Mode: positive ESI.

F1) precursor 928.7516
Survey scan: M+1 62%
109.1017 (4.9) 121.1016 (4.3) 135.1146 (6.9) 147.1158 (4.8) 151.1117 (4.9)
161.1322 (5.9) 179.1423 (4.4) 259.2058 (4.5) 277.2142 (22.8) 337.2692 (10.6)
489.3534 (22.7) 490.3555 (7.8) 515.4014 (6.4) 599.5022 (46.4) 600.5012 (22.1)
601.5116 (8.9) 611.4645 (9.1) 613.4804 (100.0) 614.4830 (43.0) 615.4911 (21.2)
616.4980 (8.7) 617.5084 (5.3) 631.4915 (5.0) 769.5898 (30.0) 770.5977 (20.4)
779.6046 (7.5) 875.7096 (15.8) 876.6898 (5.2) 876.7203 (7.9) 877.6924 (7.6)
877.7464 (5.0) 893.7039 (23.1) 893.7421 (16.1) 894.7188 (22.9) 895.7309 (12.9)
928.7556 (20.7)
Composition C57H102NO8+; not identified further. A better scan would help confirm this. RT = 5.9 min Collision energy 20.
Annotated peaks: 109.1017 = C8H13+ | 151.1117 = C10H15O+ | 161.1322 = C12H17+ | 179.1423 = C12H19O+ | 259.2058 = C18H27O+ | 489.3534 = C37H45+ | 599.5022 = C39H67O4+ | 600.5012 = C38H66NO4+ | 611.4645 = C39H63O5+ | 613.4804 = C39H65O5+ | 631.4915 = C39H67O6+ | 769.5898 = C47H79NO7+• | 770.5977 = C47H80NO7+ | 875.7096 = C57H95O6+ | 893.7421 = C57H99NO6+• | 894.7188 = C56H96NO7+ | 895.7309 = C56H97NO7+• | 928.7556 = precursor

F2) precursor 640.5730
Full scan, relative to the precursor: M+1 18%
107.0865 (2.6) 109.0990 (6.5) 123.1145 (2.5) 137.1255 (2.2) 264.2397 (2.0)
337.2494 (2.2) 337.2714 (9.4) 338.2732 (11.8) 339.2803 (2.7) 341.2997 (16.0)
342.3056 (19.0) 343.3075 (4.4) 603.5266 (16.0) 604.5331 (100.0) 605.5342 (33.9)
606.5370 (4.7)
Ion formula probably C39H76NO5+. What was isolated is the M+2 isotope of that ion. RT = 5.8 min Collision energy 20.

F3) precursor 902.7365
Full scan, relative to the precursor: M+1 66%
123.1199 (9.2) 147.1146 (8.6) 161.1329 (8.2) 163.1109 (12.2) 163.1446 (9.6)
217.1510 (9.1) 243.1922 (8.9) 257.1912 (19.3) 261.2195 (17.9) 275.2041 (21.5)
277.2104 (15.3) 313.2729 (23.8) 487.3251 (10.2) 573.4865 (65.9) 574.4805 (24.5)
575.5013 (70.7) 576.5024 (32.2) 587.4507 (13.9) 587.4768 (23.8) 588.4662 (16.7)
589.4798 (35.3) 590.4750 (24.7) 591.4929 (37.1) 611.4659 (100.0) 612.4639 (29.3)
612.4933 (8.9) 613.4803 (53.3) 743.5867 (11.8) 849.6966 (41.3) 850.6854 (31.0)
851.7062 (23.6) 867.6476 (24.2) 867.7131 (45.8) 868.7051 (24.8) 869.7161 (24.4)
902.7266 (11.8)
Composition C55H100NO8+; not identified further. A better scan would help confirm this. RT = 5.8 min Collision energy 20.
Annotated peaks: 161.1329 = C12H17+ | 163.1109 = C11H15O+ | 257.1912 = C18H25O+ | 313.2729 = C19H37O3+ | 487.3251 = C26H47O8+ | 573.4865 = C37H65O4+ | 575.5013 = C37H67O4+ | 587.4507 = C33H63O8+ | 589.4798 = C37H65O5+ | 613.4803 = C39H65O5+ | 743.5867 = C46H79O7+ | 849.6966 = C55H93O6+ | 868.7051 = C54H94NO7+

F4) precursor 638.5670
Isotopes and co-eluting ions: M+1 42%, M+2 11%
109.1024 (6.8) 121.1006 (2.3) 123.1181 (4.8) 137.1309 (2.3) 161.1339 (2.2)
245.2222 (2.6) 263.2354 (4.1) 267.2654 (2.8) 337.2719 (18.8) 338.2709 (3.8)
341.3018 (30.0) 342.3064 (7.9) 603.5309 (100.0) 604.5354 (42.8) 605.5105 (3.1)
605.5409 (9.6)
Composition C39H76NO5+; not identified further. A better scan would help confirm this. RT = 5.9 min Collision energy 20.

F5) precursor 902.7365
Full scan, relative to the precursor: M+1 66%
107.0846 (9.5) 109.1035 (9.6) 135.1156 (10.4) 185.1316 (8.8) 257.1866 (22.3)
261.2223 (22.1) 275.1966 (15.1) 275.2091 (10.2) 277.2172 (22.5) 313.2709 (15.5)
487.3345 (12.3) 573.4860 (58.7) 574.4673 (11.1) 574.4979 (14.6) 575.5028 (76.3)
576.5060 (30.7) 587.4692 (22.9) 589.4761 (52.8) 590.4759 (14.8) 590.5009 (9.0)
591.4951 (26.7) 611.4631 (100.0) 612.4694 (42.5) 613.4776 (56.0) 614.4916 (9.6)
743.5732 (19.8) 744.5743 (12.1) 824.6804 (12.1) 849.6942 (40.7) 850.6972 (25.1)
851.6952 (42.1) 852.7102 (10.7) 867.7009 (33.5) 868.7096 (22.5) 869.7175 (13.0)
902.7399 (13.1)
Composition C55H100NO8+; not identified further. Class: Glycerolipids. A better scan would help confirm this. RT = 5.9 min Collision energy 20.
Annotated peaks: 107.0846 = C8H11+ | 185.1316 = C14H17+ | 261.2223 = C18H29O+ | 277.2172 = C18H29O2+ | 487.3345 = C37H43+ | 573.4860 = C37H65O4+ | 574.4673 = C32H64NO7+ | 574.4979 = C37H66O4+• | 575.5028 = C37H67O4+ | 587.4692 = C37H63O5+ | 590.4759 = C36H64NO5+ | 590.5009 = C33H68NO7+ | 591.4951 = C37H67O5+ | 743.5732 = C45H77NO7+• | 744.5743 = C45H78NO7+ | 824.6804 = C52H90NO6+ | 849.6942 = C55H93O6+ | 850.6972 = C54H92NO6+ | 851.6952 = C54H93NO6+• | 852.7102 = C54H94NO6+ | 902.7399 = precursor

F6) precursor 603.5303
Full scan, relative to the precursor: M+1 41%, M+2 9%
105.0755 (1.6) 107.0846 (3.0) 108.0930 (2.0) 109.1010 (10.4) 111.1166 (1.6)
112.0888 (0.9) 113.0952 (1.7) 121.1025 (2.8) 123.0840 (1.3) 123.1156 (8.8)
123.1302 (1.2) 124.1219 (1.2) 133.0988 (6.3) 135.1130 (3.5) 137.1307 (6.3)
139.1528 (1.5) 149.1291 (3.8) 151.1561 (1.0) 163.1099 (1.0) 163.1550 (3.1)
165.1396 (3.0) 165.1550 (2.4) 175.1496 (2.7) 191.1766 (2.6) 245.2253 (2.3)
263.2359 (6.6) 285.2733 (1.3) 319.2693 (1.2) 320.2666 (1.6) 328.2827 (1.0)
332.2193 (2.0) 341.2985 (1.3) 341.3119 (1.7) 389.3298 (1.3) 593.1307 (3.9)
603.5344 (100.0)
Ion formula probably C39H71O4+. RT = 5.8 min Collision energy 20.

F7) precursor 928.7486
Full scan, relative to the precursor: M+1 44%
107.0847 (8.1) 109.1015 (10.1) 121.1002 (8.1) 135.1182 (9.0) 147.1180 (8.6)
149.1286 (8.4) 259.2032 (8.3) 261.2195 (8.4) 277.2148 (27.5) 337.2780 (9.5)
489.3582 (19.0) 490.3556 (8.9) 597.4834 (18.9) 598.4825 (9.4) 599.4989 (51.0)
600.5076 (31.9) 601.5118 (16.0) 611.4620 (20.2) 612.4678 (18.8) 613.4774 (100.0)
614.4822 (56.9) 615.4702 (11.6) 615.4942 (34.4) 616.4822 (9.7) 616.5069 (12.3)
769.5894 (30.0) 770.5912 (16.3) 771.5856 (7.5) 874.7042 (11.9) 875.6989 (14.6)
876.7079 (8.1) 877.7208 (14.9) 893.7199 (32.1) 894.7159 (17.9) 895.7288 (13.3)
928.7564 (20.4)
Composition C57H100NO8+; not identified further. What was isolated is the M+2 isotope of that ion. RT = 5.9 min Collision energy 20.

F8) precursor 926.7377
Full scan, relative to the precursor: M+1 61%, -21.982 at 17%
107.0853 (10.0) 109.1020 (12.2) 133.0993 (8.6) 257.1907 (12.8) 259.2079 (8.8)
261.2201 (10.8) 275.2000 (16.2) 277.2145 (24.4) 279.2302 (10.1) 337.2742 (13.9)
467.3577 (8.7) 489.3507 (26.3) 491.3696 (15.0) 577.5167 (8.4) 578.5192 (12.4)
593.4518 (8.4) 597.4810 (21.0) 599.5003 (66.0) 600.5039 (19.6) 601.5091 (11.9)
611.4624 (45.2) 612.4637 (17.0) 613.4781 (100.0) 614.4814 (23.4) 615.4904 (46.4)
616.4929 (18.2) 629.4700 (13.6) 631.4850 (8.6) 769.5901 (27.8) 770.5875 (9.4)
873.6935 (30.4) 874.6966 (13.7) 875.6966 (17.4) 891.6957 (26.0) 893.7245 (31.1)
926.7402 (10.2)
Ion formula probably C57H100NO8+. RT = 5.9 min Collision energy 20.

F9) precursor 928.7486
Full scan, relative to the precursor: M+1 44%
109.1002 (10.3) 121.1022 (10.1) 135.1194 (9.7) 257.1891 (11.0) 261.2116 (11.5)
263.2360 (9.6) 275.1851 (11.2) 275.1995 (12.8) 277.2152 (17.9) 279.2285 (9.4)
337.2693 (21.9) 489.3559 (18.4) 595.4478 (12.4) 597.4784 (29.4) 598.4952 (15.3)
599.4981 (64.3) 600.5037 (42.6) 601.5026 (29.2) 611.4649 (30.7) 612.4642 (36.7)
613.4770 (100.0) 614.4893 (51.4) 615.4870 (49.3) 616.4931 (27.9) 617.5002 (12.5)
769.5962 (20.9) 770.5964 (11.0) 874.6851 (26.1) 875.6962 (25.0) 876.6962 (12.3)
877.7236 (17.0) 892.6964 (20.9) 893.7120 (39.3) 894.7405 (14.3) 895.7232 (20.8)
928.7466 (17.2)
Composition C57H100NO8+; not identified further. What was isolated is the M+2 isotope of that ion. RT = 5.8 min Collision energy 20.

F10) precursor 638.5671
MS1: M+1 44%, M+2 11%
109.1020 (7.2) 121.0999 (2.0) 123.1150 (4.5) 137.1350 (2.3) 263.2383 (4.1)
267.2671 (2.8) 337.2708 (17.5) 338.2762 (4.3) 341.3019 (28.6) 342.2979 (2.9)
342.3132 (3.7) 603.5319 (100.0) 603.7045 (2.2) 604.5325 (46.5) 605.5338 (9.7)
Composition C39H76NO5+; not identified further. Class: Glycerolipids. A better scan would help confirm this. RT = 5.9 min Collision energy 20.
Annotated peaks: 109.1020 = C8H13+ | 263.2383 = C18H31O+ | 603.5319 = C39H71O4+

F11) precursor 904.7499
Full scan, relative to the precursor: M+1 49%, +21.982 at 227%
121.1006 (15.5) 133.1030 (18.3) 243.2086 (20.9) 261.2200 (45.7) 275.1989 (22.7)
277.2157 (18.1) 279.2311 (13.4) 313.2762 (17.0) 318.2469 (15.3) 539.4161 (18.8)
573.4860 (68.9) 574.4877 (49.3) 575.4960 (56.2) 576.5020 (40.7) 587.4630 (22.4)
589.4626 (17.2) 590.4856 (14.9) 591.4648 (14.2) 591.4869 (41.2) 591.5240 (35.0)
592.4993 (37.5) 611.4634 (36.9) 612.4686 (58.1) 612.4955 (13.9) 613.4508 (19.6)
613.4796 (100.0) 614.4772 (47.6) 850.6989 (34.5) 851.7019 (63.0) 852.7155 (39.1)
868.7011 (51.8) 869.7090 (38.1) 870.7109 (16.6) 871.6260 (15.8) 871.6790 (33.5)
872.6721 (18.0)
Composition C55H100NO8+; not identified further. What was isolated is the M+2 isotope of that ion. RT = 5.9 min Collision energy 20.

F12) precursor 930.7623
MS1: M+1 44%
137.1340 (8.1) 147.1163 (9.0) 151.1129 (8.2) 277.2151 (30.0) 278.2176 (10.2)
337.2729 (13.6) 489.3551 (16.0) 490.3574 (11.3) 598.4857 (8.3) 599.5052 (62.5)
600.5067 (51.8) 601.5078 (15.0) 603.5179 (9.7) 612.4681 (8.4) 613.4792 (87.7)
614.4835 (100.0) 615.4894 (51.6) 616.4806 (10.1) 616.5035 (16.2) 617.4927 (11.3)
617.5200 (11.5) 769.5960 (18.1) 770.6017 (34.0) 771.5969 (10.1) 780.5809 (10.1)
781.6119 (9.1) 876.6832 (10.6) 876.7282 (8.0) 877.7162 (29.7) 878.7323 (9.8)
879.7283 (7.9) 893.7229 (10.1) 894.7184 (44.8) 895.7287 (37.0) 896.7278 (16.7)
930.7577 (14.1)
Composition C57H102NO8+; not identified further. What was isolated is the M+2 isotope of that ion. RT = 5.9 min Collision energy 20.

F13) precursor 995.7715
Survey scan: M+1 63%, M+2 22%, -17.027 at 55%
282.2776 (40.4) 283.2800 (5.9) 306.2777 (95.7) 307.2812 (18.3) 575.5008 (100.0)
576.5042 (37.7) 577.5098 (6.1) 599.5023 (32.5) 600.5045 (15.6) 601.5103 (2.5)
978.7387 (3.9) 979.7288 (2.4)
Likely formula C57H104NO9P ([M+NH4]+, ion C57H108N2O9P+). Class: Glycerophospholipids. RT = 5.9 min Collision energy 20.
Structure candidates for C57H104NO9P [M+NH4]+, most likely first: CCCCCC=CCC=CCCCCCCCC(=O)NCCOP(=O)(O)OCC(COC(=O)CCCCCCCCCCCCCCC)OC(=O)CCCCCCCC=CCC=CCCCCC, p=0.30 | CCCCCC=CCC=CCCCCCCCC(=O)NCCOP(=O)(O)OCC(COC(=O)CCCCCCCC=CCC=CCCCCC)OC(=O)CCCCCCCCCCCCCCC, p=0.23 | not listed, p=0.47
Annotated peaks: 282.2776 = C18H36NO+ | 306.2777 = C20H36NO+

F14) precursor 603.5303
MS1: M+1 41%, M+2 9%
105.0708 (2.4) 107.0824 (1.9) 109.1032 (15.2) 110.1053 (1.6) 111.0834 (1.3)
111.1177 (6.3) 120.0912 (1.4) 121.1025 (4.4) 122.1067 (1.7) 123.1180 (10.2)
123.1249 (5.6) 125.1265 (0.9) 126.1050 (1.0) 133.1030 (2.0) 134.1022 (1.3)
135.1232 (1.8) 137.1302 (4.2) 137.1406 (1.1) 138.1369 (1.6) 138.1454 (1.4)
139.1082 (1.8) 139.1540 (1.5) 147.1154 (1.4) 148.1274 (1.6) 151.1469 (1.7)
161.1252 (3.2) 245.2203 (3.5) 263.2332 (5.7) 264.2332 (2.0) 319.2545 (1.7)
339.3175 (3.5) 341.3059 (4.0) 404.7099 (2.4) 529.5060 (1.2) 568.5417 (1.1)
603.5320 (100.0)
Ion formula probably C39H71O4+. RT = 5.9 min Collision energy 20.

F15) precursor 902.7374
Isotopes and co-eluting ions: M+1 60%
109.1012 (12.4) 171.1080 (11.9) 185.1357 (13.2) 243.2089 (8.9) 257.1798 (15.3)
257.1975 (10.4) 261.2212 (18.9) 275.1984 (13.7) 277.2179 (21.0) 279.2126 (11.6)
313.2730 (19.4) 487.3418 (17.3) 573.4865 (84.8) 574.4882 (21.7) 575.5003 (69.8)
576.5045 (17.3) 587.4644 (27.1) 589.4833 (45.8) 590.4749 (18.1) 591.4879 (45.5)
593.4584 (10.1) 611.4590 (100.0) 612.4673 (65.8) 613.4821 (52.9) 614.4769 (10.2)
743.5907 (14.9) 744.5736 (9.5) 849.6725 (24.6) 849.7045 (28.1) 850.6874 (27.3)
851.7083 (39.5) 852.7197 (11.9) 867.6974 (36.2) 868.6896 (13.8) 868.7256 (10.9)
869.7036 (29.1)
Ion formula probably C55H100NO8+. Class: Glycerolipids. RT = 5.9 min Collision energy 20.
Annotated peaks: 109.1012 = C8H13+ | 261.2212 = C18H29O+ | 277.2179 = C18H29O2+ | 313.2730 = C19H37O3+ | 487.3418 = C30H47O5+ | 573.4865 = C37H65O4+ | 575.5003 = C37H67O4+ | 587.4644 = C37H63O5+ | 589.4833 = C37H65O5+ | 591.4879 = C36H65NO5+• | 613.4821 = C39H65O5+ | 614.4769 = C38H64NO5+ | 744.5736 = C45H78NO7+ | 849.7045 = C51H95NO8+• | 850.6874 = C54H92NO6+

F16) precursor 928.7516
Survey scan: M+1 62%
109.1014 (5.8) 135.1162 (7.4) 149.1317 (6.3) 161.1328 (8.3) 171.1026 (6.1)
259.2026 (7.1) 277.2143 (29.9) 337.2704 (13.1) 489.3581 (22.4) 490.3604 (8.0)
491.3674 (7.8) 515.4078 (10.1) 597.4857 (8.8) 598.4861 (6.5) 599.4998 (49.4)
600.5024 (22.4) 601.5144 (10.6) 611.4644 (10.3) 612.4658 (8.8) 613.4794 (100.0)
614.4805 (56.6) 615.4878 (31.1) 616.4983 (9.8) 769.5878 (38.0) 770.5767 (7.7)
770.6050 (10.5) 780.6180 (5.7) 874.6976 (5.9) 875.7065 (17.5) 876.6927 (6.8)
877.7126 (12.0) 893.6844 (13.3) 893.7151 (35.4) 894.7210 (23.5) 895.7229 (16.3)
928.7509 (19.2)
Ion formula probably C57H100NO8+. Class: Glycerolipids. What was isolated is the M+2 isotope of that ion. RT = 5.9 min Collision energy 20.

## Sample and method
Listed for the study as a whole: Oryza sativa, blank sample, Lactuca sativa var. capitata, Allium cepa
MS platform: Waters Xevo G2 Q-Tof
Run details: organism: Glycine max; tissue: seed
Data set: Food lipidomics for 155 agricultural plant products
